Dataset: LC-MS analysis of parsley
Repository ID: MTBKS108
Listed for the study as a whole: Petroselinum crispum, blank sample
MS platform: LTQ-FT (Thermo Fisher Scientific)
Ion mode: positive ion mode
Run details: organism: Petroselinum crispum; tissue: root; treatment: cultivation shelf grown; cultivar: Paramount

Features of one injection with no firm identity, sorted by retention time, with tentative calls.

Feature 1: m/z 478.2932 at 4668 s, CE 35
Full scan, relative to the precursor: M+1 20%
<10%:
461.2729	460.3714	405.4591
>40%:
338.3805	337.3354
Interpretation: Tentative composition C23H45NO7P+. This scan alone may not settle the call. Much of the strong signal is not assigned to this ion.

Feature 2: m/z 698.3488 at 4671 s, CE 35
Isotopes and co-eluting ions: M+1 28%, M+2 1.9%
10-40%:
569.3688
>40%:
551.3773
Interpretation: Tentative formulas, best first: C29H58NNaO14P+ (72% of fragment height). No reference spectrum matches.

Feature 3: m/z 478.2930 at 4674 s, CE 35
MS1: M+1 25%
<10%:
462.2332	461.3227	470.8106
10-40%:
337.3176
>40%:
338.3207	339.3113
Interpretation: Tentative composition C23H45NO7P+. This scan alone may not settle the call.

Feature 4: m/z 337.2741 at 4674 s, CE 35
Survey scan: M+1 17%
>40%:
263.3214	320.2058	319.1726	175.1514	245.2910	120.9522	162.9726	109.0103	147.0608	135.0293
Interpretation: No formula scored well. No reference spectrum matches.

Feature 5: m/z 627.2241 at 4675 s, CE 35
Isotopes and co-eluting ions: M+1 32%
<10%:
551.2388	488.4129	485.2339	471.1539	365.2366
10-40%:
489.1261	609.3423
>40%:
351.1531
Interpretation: Tentative formulas, best first: C32H34F3N4O4S+ (77% of fragment height). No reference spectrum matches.

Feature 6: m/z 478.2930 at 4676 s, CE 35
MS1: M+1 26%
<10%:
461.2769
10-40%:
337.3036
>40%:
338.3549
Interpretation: Tentative composition C23H45NO7P+. This scan alone may not settle the call. Much of the strong signal is not assigned to this ion.

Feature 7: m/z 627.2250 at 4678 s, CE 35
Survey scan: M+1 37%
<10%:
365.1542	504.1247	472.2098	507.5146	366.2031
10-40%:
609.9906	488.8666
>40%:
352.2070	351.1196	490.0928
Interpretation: No formula scored well. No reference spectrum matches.

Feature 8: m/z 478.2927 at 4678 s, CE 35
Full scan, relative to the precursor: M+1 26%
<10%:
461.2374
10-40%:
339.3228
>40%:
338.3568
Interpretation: Tentative composition C23H45NO7P+. This scan alone may not settle the call. Much of the strong signal is not assigned to this ion.

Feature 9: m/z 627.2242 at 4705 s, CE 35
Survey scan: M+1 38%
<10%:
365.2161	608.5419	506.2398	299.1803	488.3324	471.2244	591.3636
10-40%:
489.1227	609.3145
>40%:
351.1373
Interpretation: Tentative formulas, best first: C32H34F3N4O4S+ (71% of fragment height). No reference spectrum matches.

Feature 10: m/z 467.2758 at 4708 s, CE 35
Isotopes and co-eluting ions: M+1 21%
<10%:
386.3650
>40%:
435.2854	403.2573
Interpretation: Tentative formulas, best first: C24H39N2O7+ (64% of fragment height). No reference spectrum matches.

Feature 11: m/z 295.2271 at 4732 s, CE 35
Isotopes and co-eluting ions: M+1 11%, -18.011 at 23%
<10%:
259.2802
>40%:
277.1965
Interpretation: Tentative composition C18H31O3+. This scan alone may not settle the call. Much of the strong signal is not assigned to this ion.

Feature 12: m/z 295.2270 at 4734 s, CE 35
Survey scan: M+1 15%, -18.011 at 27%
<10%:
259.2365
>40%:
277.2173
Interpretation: Tentative composition C18H31O3+.
Assigned peaks: m/z 277.2173 C18H29O2+ (H2O lost)

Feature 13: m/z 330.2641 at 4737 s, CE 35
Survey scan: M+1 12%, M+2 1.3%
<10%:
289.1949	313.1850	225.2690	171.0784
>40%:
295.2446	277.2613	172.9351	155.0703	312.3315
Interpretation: Composition C18H36NO4+; not identified further. This scan alone may not settle the call. Much of the strong signal is not assigned to this ion.

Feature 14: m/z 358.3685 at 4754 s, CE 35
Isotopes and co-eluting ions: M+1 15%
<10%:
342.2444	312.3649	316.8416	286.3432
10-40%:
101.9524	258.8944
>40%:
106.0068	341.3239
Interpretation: Composition C22H48NO2+; not identified further. This scan alone may not settle the call. Much of the strong signal is not assigned to this ion.

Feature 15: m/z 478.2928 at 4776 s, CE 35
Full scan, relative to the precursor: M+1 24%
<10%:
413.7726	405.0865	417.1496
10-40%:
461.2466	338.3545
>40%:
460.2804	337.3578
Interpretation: Tentative composition C23H45NO7P+. This scan alone may not settle the call. Much of the strong signal is not assigned to this ion.
